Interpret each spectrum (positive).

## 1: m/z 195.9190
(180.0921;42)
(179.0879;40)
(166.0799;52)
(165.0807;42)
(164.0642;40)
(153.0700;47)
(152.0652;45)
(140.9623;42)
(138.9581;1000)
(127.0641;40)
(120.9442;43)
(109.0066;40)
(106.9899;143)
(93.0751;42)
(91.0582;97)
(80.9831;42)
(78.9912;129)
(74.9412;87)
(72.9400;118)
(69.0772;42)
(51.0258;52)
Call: Likely inorganic or metal-containing ion. This scan alone may not settle the call. (p = 0.78). Observed at 256 s.

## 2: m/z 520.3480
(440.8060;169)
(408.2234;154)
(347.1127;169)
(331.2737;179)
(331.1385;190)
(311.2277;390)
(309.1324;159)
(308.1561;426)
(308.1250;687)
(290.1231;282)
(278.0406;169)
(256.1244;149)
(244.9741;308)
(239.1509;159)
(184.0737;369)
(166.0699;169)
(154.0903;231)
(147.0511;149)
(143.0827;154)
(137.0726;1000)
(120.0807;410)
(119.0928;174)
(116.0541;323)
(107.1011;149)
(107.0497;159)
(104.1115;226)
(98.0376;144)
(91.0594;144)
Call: Fragments with one fitting formula: 143.0827 C6H11N2O2+. Observed at 257 s.

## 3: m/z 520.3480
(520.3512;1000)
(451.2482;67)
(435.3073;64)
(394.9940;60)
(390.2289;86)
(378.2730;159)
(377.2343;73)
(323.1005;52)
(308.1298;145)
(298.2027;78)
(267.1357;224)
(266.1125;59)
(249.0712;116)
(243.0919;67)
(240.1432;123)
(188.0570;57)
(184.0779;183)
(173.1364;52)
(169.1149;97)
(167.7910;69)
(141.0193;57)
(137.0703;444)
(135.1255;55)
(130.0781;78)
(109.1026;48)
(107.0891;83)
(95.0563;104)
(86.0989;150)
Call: Fragments with one fitting formula: 109.1026 C8H13+. Observed at 258 s.

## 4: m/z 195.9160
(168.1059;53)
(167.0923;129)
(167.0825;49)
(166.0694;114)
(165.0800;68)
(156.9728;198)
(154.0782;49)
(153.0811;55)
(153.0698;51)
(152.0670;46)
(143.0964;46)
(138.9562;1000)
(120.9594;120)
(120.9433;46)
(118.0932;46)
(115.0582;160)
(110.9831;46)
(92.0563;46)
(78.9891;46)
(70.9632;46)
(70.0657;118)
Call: Likely inorganic or metal-containing ion. This scan alone may not settle the call. (p = 0.78). Observed at 280 s.

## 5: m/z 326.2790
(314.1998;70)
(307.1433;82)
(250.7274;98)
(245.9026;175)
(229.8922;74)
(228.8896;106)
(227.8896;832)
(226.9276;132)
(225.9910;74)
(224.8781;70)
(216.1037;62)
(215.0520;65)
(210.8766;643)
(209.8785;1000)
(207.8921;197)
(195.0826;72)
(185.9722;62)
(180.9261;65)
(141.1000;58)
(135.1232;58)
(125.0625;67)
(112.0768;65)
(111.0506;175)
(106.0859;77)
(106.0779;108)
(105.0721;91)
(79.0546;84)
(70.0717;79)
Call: Fragments with one fitting formula: 112.0768 C6H10NO+, 79.0546 C6H7+. Observed at 280 s.

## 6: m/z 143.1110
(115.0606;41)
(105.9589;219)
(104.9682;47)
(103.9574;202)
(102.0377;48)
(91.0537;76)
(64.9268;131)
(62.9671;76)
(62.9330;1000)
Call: Likely inorganic or metal-containing ion. (p = 0.80). Observed at 283 s.

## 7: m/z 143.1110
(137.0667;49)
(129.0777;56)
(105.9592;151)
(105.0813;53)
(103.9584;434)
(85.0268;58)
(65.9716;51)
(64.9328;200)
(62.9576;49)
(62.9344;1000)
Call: Likely inorganic or metal-containing ion. (p = 0.80). Observed at 284 s.

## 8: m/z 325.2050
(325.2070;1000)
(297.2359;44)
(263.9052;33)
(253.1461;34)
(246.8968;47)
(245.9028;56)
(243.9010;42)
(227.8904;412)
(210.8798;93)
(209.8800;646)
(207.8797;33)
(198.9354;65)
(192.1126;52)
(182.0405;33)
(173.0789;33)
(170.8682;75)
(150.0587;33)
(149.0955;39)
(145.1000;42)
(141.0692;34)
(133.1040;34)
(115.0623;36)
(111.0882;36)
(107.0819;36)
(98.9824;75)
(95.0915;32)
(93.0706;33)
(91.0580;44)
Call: Fragments with one fitting formula: 107.0819 C3H11N2O2+, 93.0706 C7H9+. Observed at 286 s.

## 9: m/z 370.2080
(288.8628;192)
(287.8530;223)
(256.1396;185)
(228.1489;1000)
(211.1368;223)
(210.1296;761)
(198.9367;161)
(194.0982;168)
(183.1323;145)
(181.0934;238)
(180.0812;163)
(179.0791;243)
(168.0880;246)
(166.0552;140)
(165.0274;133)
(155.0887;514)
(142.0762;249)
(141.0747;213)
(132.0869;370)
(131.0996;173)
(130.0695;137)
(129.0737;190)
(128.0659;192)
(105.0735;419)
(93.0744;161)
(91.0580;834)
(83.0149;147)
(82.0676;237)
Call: Unknown. Observed at 288 s.

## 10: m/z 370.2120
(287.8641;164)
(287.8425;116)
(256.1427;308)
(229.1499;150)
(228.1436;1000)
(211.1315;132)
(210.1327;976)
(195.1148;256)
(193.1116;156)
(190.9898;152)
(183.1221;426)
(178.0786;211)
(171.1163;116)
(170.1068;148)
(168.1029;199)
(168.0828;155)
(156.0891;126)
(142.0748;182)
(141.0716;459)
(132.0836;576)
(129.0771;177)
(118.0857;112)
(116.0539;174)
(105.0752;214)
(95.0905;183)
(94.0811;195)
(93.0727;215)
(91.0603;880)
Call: Fragments with one fitting formula: 141.0716 C11H9+. Observed at 289 s.

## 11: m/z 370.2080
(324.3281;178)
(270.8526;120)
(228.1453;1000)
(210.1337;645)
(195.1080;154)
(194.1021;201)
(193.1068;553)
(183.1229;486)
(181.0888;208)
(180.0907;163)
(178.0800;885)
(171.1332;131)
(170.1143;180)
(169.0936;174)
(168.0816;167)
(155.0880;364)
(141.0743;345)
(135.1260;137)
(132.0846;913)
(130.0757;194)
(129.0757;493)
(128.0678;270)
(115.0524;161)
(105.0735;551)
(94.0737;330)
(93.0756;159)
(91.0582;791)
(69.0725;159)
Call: No annotation. Observed at 291 s.

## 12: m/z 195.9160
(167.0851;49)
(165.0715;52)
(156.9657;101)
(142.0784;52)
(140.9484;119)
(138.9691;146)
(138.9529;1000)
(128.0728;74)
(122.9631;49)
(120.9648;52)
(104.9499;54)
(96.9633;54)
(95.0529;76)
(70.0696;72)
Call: Likely inorganic or metal-containing ion. (p = 0.65). Observed at 291 s.

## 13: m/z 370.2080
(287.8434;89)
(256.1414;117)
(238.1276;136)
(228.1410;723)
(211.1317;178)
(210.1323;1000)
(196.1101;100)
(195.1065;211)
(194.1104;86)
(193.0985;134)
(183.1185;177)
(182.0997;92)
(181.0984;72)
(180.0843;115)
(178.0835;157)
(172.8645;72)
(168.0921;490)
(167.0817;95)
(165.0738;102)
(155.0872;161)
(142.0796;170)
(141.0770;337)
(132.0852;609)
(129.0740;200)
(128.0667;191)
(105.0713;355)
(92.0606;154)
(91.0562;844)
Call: Fragments with one fitting formula: 155.0872 C12H11+, 105.0713 C8H9+. Observed at 291 s.

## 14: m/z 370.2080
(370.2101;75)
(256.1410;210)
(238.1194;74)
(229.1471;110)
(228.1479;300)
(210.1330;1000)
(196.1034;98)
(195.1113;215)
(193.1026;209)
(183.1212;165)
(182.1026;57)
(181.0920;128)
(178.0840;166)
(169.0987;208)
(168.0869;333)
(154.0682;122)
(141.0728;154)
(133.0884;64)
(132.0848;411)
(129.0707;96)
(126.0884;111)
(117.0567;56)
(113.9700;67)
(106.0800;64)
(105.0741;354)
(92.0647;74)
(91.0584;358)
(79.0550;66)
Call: Fragments with one fitting formula: 169.0987 C8H13N2O2+, 129.0707 C10H9+, 79.0550 C6H7+. Observed at 293 s.

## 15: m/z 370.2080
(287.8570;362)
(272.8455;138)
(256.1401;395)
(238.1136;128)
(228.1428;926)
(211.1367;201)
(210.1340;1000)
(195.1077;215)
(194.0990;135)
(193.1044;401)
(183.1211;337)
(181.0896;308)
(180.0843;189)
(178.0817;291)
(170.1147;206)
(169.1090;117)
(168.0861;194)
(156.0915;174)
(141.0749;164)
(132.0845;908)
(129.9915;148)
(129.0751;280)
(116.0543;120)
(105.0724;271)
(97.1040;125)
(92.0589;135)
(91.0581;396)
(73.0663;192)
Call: Fragments with one fitting formula: 169.1090 C7H13N4O+. Observed at 297 s.

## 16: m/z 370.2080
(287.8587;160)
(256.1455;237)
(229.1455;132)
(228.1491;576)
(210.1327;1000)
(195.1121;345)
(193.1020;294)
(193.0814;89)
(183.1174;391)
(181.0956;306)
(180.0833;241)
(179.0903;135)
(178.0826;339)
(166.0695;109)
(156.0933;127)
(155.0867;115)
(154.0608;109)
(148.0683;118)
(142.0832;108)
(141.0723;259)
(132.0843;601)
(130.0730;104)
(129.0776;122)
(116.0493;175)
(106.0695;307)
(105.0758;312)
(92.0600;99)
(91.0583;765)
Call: Candidate ion formulas, none certain: C19H32NO4S+, score 0.34. Fragments with one fitting formula: 155.0867 C12H11+. Observed at 298 s.

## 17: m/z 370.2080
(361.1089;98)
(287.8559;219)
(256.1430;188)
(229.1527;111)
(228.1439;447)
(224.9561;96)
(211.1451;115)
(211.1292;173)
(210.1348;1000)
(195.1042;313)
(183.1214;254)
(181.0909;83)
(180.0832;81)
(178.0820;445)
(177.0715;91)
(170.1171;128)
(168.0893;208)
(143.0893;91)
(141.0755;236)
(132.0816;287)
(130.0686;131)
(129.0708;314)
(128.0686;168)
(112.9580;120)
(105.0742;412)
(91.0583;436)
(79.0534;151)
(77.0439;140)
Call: Fragments with one fitting formula: 168.0893 C6H10N5O+, 132.0816 C9H10N+, 129.0708 C10H9+. Observed at 300 s.

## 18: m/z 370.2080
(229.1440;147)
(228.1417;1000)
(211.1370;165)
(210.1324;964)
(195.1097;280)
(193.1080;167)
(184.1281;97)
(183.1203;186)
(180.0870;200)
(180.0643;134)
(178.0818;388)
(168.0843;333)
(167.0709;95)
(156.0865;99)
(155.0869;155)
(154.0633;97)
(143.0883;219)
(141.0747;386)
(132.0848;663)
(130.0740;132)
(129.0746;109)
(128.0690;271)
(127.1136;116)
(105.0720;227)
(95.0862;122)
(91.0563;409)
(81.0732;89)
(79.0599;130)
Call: Fragments with one fitting formula: 155.0869 C12H11+, 95.0862 C7H11+. Observed at 301 s.

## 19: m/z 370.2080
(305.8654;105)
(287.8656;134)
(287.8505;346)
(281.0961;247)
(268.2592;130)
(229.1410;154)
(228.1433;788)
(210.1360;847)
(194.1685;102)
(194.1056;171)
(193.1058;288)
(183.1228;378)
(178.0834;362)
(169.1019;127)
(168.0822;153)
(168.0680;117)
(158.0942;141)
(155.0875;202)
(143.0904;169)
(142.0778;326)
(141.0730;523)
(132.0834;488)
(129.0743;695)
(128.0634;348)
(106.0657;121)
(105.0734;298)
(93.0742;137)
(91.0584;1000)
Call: Fragments with one fitting formula: 169.1019 C13H13+, 106.0657 C7H8N+. Observed at 301 s.

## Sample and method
Source: Bacillus velezensis and Rhizoctonia solani
MS platform: Xevo G2 Q-Tof
Preparation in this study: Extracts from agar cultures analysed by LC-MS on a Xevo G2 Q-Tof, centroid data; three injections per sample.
Treatment: co-culture with R. solani
Setting: interaction zone
Dataset: Cocultivos B. velezensis contra patogenos B. glumae, G. graminis y R. solani
